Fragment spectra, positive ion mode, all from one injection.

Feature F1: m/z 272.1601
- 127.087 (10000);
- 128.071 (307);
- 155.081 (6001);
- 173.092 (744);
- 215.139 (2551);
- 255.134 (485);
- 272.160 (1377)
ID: [M+H]+ of C12H21N3O4; a weak lead is Gly-Pro-Val, CC(C)C(NC(=O)C1CCCN1C(=O)CN)C(=O)O or something close to it. Likely class: Polypeptides. RT 0.5 min.
Chance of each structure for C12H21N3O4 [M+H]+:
Gly-Pro-Val, CC(C)C(NC(=O)C1CCCN1C(=O)CN)C(=O)O 64%
other 36%
Fragment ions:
272.160: C12H22N3O4+ precursor
255.134: C12H19N2O4+ (loss of NH3)
215.139: C10H19N2O3+ (loss of C2H3NO)
173.092: C7H13N2O3+ (loss of C5H9NO)
155.081: C7H11N2O2+
127.087: C6H11N2O+

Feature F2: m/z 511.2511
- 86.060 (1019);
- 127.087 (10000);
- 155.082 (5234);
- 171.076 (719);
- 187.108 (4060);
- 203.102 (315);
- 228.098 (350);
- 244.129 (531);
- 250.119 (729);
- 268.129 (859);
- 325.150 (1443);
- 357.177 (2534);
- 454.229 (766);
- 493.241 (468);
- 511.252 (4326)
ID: [M+H]+ of C22H34N6O8; a weak lead is CC(NC(=O)C1CCCN1C(=O)CNC(=O)C1CC(O)CN1C(=O)C1CCCN1C(=O)CN)C(=O)O or something close to it. RT 0.5 min.
Chance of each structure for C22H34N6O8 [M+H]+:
CC(NC(=O)C1CCCN1C(=O)CNC(=O)C1CC(O)CN1C(=O)C1CCCN1C(=O)CN)C(=O)O 62%
other 38%
Fragment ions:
511.252: C22H35N6O8+ precursor
493.241: C22H33N6O7+ (loss of H2O)
454.229: C20H32N5O7+ (loss of C2H3NO)
357.177: C15H25N4O6+
325.150: C14H21N4O5+
268.129: C12H18N3O4+
250.119: C12H16N3O3+
244.129: C10H18N3O4+
187.108: C8H15N2O3+
171.076: C7H11N2O3+
155.082: C7H11N2O2+
127.087: C6H11N2O+
86.060: C4H8NO+

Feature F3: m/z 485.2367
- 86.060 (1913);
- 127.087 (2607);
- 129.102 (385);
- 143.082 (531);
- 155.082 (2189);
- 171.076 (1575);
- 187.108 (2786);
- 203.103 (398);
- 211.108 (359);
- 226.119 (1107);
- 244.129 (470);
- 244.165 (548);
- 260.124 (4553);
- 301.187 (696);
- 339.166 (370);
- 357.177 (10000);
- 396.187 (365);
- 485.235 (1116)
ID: Ion C20H33N6O8+, likely [M+H]+ of C20H32N6O8; structure open. RT 0.5 min.
Fragment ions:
485.235: C20H33N6O8+ precursor
357.177: C15H25N4O6+
301.187: C13H25N4O4+
260.124: C10H18N3O5+
244.165: C11H22N3O3+
244.129: C10H18N3O4+
226.119: C10H16N3O3+
187.108: C8H15N2O3+
171.076: C7H11N2O3+
155.082: C7H11N2O2+
143.082: C6H11N2O2+
127.087: C6H11N2O+
86.060: C4H8NO+

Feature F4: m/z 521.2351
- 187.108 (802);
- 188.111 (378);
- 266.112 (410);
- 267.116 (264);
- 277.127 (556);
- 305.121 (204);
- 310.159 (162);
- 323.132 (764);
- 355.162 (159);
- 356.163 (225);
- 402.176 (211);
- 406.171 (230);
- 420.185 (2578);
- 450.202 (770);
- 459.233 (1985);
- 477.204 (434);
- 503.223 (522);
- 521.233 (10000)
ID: Ion formula probably C21H34N6NaO8+. This scan alone may not settle the call. RT 0.5 min.
Fragment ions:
521.233: C21H34N6NaO8+ precursor
503.223: C21H32N6NaO7+ (loss of H2O)
459.233: C20H32N6NaO5+ (loss of CH2O3)
420.185: C17H27N5NaO6+
402.176: C17H25N5NaO5+
277.127: C11H18N4NaO3+
187.108: C8H15N2O3+

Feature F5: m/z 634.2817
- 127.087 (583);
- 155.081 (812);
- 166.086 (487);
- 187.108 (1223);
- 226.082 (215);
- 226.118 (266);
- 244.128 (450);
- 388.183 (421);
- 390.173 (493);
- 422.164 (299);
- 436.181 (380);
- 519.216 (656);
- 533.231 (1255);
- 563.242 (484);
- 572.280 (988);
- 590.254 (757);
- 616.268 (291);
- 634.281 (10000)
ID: Ion C26H41N7NaO10+, likely [M+Na]+ of C26H41N7O10; structure open. This ion alone may not settle the call. RT 0.5 min.
Fragment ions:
634.281: C26H41N7NaO10+ precursor
616.268: C26H39N7NaO9+ (loss of H2O)
590.254: C24H37N7NaO9+ (loss of C2H4O)
572.280: C25H39N7NaO7+ (loss of CH2O3)
563.242: C23H36N6NaO9+ (loss of C3H5NO)
533.231: C22H34N6NaO8+
519.216: C21H32N6NaO8+
226.118: C10H16N3O3+
187.108: C8H15N2O3+
166.086: C9H12NO2+
155.081: C7H11N2O2+
127.087: C6H11N2O+

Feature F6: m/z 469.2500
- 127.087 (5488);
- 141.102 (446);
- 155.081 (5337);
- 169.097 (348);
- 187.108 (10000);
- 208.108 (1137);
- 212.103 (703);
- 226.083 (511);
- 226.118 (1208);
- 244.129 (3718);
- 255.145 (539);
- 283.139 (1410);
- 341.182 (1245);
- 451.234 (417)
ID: Small ions: 155.081 C7H11N2O2+, 127.087 C6H11N2O+. Formula candidates: C18H37N4O10+ 0.17. RT 0.5 min.

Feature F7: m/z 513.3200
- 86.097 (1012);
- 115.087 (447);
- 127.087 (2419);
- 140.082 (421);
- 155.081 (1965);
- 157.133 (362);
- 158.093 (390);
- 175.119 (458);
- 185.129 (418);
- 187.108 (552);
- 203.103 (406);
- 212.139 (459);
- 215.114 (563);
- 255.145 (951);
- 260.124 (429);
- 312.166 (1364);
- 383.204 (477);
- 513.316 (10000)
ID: Small ions: 158.093 C6H12N3O2+, 157.133 C8H17N2O+, 155.081 C7H11N2O2+, 140.082 C6H10N3O+, 127.087 C6H11N2O+, 115.087 C5H11N2O+, 86.097 C5H12N+. Often a marker: 86.097 (leucine or isoleucine immonium); isomers are possible. RT 0.6 min.

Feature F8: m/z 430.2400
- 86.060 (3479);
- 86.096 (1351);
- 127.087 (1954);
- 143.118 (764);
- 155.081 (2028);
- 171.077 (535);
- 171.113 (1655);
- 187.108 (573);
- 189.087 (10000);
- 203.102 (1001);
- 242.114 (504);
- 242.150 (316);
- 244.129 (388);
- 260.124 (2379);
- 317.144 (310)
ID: Small ions: 171.113 C8H15N2O2+, 171.077 C7H11N2O3+, 155.081 C7H11N2O2+, 143.118 C7H15N2O+, 127.087 C6H11N2O+, 86.096 C5H12N+, 86.060 C4H8NO+. RT 0.6 min.

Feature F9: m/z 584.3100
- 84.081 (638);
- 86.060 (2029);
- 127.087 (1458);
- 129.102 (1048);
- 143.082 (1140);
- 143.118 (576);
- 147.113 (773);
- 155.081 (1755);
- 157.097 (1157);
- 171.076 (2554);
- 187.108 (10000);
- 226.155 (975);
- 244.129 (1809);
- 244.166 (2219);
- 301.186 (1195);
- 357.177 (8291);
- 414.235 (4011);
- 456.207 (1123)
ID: Small ions: 171.076 C7H11N2O3+, 157.097 C7H13N2O2+, 155.081 C7H11N2O2+, 147.113 C6H15N2O2+, 143.118 C7H15N2O+, 143.082 C6H11N2O2+, 129.102 C6H13N2O+, 127.087 C6H11N2O+, 86.060 C4H8NO+, 84.081 C5H10N+. RT 0.6 min.

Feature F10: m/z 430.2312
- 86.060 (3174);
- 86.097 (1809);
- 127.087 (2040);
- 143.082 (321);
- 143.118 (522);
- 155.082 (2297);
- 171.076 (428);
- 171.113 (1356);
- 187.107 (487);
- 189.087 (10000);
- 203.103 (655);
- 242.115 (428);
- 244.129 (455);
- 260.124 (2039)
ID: Ion C18H32N5O7+, likely [M+H]+ of C18H31N5O7; structure open. Likely class: Polypeptides. RT 0.6 min.
Chance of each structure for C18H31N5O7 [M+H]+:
CC(C)CC(NC(=O)C1CCCN1C(=O)CN)C(=O)NCC(=O)NC(CO)C(=O)O 7%
CCC(C)C(NC(=O)C1CCCN1C(=O)CN)C(=O)NCC(=O)NC(CO)C(=O)O 4%
other 89%
Fragment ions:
260.124: C10H18N3O5+
244.129: C10H18N3O4+
203.103: C8H15N2O4+
189.087: C7H13N2O4+
187.107: C8H15N2O3+
171.113: C8H15N2O2+
171.076: C7H11N2O3+
155.082: C7H11N2O2+
143.118: C7H15N2O+
127.087: C6H11N2O+
86.097: C5H12N+
86.060: C4H8NO+

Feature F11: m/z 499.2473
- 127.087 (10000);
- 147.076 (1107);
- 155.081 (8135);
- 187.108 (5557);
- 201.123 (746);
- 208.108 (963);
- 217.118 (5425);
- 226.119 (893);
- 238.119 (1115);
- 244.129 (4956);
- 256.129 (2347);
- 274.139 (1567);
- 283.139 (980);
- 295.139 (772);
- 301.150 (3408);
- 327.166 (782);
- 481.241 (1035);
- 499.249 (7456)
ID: Small ions: 155.081 C7H11N2O2+, 147.076 C5H11N2O3+, 127.087 C6H11N2O+. RT 0.6 min.

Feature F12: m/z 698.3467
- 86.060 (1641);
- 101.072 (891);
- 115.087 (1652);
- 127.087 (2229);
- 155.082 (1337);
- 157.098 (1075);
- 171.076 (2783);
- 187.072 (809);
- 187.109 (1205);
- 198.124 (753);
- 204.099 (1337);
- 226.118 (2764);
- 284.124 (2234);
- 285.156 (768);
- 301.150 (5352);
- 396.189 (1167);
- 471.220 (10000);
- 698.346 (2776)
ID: Ion C29H48N9O11+, likely [M+H]+ of C29H47N9O11; structure open. RT 0.6 min.
Fragment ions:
698.346: C29H48N9O11+ precursor
471.220: C19H31N6O8+
284.124: C12H18N3O5+
226.118: C10H16N3O3+
198.124: C9H16N3O2+
187.109: C8H15N2O3+
171.076: C7H11N2O3+
157.098: C7H13N2O2+
155.082: C7H11N2O2+
127.087: C6H11N2O+
115.087: C5H11N2O+
101.072: C4H9N2O+
86.060: C4H8NO+

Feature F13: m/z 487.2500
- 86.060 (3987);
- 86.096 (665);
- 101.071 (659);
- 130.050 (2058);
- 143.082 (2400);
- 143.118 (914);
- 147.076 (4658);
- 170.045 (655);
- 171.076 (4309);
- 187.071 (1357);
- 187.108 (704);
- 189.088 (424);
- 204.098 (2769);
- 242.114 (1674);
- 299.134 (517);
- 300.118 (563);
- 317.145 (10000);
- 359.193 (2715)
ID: Ion C20H35N6O8+, likely [M+H]+ of C20H34N6O8; structure open. This scan alone may not settle the call. RT 0.6 min.
Fragment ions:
359.193: C15H27N4O6+
317.145: C12H21N4O6+
299.134: C12H19N4O5+
242.114: C10H16N3O4+
204.098: C7H14N3O4+
187.108: C8H15N2O3+
187.071: C7H11N2O4+
171.076: C7H11N2O3+
170.045: C7H8NO4+
147.076: C5H11N2O3+
143.118: C7H15N2O+
143.082: C6H11N2O2+
130.050: C5H8NO3+
101.071: C4H9N2O+
86.096: C5H12N+
86.060: C4H8NO+

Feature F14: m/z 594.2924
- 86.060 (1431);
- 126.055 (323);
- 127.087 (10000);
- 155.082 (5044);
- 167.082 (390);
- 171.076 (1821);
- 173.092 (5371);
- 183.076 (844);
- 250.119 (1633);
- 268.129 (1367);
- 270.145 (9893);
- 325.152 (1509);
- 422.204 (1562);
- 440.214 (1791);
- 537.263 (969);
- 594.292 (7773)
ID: Small ions: 173.092 C7H13N2O3+, 171.076 C7H11N2O3+, 155.082 C7H11N2O2+, 127.087 C6H11N2O+, 86.060 C4H8NO+. Formula candidates: C31H40N5O7+ 0.11. RT 0.7 min.

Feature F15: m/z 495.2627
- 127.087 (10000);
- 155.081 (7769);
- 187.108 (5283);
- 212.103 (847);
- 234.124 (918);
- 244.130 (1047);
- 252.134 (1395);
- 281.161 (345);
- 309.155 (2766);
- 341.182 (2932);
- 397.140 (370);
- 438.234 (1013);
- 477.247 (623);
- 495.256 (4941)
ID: Small ions: 155.081 C7H11N2O2+, 127.087 C6H11N2O+. RT 0.7 min.

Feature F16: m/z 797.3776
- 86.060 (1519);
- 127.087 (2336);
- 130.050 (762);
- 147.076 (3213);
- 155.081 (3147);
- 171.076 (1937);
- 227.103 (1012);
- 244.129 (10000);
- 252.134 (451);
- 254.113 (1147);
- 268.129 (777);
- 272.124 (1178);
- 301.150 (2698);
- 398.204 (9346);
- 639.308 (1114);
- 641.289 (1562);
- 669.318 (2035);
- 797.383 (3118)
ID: Ion C33H53N10O13+, likely [M+H]+ of C33H52N10O13; structure open. RT 0.7 min.
Fragment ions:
797.383: C33H53N10O13+ precursor
641.289: C26H41N8O11+
272.124: C11H18N3O5+
268.129: C12H18N3O4+
254.113: C11H16N3O4+
252.134: C12H18N3O3+
244.129: C10H18N3O4+
227.103: C10H15N2O4+
171.076: C7H11N2O3+
155.081: C7H11N2O2+
147.076: C5H11N2O3+
130.050: C5H8NO3+
127.087: C6H11N2O+
86.060: C4H8NO+

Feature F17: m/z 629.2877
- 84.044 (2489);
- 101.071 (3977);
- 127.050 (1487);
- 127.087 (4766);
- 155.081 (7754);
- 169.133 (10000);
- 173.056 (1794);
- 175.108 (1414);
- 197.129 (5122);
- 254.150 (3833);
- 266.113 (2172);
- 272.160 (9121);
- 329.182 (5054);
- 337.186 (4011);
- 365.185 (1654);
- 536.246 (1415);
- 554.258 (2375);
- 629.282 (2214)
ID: Ion C25H41N8O11+, likely [M+H]+ of C25H40N8O11; structure open. RT 0.7 min.
Chance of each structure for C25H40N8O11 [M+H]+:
CC(C)C(NC(=O)C1CCCN1C(=O)CNC(=O)C(CCC(N)=O)NC(=O)C(CC(=O)O)NC(=O)CN)C(=O)NCC(=O)O (in silico) 17%
other 83%
Fragment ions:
629.282: C25H41N8O11+ precursor
554.258: C23H36N7O9+ (loss of C2H5NO2)
536.246: C23H34N7O8+ (loss of C2H7NO3)
365.185: C19H27NO6+•
272.160: C12H22N3O4+
266.113: C12H16N3O4+
254.150: C12H20N3O3+
197.129: C10H17N2O2+
175.108: C7H15N2O3+
173.056: C6H9N2O4+
169.133: C9H17N2O+
155.081: C7H11N2O2+
127.087: C6H11N2O+
127.050: C5H7N2O2+
101.071: C4H9N2O+
84.044: C4H6NO+

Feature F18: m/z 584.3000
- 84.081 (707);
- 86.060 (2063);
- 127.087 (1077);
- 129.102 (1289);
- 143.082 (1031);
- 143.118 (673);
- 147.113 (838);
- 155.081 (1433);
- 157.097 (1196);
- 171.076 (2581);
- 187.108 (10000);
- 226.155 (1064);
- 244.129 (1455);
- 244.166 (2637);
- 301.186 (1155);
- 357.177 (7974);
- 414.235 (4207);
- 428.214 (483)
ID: Small ions: 171.076 C7H11N2O3+, 157.097 C7H13N2O2+, 155.081 C7H11N2O2+, 147.113 C6H15N2O2+, 143.118 C7H15N2O+, 143.082 C6H11N2O2+, 129.102 C6H13N2O+, 127.087 C6H11N2O+, 86.060 C4H8NO+, 84.081 C5H10N+. RT 0.7 min.

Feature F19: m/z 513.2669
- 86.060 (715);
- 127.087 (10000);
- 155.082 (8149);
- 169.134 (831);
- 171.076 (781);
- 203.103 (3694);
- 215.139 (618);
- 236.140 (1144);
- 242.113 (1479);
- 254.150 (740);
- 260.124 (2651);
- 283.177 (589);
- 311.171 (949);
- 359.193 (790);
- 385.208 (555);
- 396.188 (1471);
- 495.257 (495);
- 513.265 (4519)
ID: Likely CC(C)C(NC(=O)C1CCCN1C(=O)CN)C(=O)NCC(=O)N1CCCC1C(=O)NC(CO)C(=O)O or a close isomer (C22H36N6O8, [M+H]+). RT 0.8 min.
Chance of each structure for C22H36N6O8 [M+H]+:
CC(C)C(NC(=O)C1CCCN1C(=O)CN)C(=O)NCC(=O)N1CCCC1C(=O)NC(CO)C(=O)O 72%
other 28%
Fragment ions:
513.265: C22H37N6O8+ precursor
495.257: C22H35N6O7+ (loss of H2O)
396.188: C17H26N5O6+
385.208: C17H29N4O6+
359.193: C15H27N4O6+
260.124: C10H18N3O5+
254.150: C12H20N3O3+
242.113: C10H16N3O4+
236.140: C12H18N3O2+
215.139: C10H19N2O3+
203.103: C8H15N2O4+
171.076: C7H11N2O3+
169.134: C9H17N2O+
155.082: C7H11N2O2+
127.087: C6H11N2O+
86.060: C4H8NO+

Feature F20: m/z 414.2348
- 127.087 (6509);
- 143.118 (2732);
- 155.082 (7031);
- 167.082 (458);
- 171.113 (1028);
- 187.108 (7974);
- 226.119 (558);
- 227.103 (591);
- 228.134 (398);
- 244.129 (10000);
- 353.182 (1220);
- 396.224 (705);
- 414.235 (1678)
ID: Likely CC(N)C(=O)NC(C(=O)NCC(=O)N1CCCC1C(=O)NC(C)C(=O)O)C(C)C or a close isomer (C18H31N5O6, [M+H]+). Likely class: Polypeptides. RT 0.8 min.
Chance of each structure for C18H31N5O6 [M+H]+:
CC(N)C(=O)NC(C(=O)NCC(=O)N1CCCC1C(=O)NC(C)C(=O)O)C(C)C 73%
other 27%
Fragment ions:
414.235: C18H32N5O6+ precursor
396.224: C18H30N5O5+ (loss of H2O)
353.182: C16H25N4O5+ (loss of C2H7NO)
244.129: C10H18N3O4+
227.103: C10H15N2O4+
226.119: C10H16N3O3+
187.108: C8H15N2O3+
171.113: C8H15N2O2+
167.082: C8H11N2O2+
155.082: C7H11N2O2+
143.118: C7H15N2O+
127.087: C6H11N2O+

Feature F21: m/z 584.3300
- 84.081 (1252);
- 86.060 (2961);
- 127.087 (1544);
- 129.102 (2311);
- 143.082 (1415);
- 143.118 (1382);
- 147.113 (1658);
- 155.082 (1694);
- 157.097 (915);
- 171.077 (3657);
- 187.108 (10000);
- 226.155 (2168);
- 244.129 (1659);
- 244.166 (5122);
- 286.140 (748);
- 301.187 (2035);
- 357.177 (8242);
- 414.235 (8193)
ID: Small ions: 171.077 C7H11N2O3+, 157.097 C7H13N2O2+, 155.082 C7H11N2O2+, 147.113 C6H15N2O2+, 143.118 C7H15N2O+, 143.082 C6H11N2O2+, 129.102 C6H13N2O+, 127.087 C6H11N2O+, 86.060 C4H8NO+, 84.081 C5H10N+. Formula candidates: C27H46N5O9+ 0.21. RT 0.8 min.

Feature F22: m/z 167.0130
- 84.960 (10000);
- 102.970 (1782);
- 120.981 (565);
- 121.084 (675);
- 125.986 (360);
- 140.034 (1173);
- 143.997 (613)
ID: Likely calcium adduct ion: CaC5H7N2O2+. RT 0.8 min.

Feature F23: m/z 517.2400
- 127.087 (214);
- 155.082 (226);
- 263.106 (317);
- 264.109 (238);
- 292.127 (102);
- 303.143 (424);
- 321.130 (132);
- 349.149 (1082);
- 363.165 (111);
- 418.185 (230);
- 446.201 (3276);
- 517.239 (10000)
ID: Ion formula probably C22H34N6NaO7+. This ion alone may not settle the call. RT 0.8 min.
Fragment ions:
517.239: C22H34N6NaO7+ precursor
446.201: C19H29N5NaO6+ (loss of C3H5NO)
349.149: C14H22N4NaO5+
263.106: C18H15O2+
155.082: C7H11N2O2+
127.087: C6H11N2O+

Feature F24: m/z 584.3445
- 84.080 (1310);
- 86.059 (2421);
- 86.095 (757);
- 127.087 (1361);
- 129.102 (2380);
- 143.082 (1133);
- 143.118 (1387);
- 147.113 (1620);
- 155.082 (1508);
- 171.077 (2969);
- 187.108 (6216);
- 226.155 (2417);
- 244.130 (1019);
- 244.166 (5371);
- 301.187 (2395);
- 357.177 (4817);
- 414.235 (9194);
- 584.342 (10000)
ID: Small ions: 171.077 C7H11N2O3+, 155.082 C7H11N2O2+, 147.113 C6H15N2O2+, 143.118 C7H15N2O+, 143.082 C6H11N2O2+, 129.102 C6H13N2O+, 127.087 C6H11N2O+. Formula candidates: C31H46N5O6+ 0.12. RT 0.9 min.

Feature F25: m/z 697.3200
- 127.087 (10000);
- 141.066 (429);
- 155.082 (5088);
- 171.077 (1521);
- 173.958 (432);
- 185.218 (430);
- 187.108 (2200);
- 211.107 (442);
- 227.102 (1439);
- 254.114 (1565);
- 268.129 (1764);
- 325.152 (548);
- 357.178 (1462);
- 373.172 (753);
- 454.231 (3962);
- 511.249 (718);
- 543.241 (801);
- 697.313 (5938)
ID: Small ions: 155.082 C7H11N2O2+, 127.087 C6H11N2O+. RT 0.9 min.

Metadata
Organism or sample type: Bacillus amyloliquefaciens
Instrument: Q Exactive
Sample metadata: time: 48 h; strain: FZB42; treatment: monoculture; medium: King's B agar
Study: PCL1606-amyloliquefaciens defin
MassIVE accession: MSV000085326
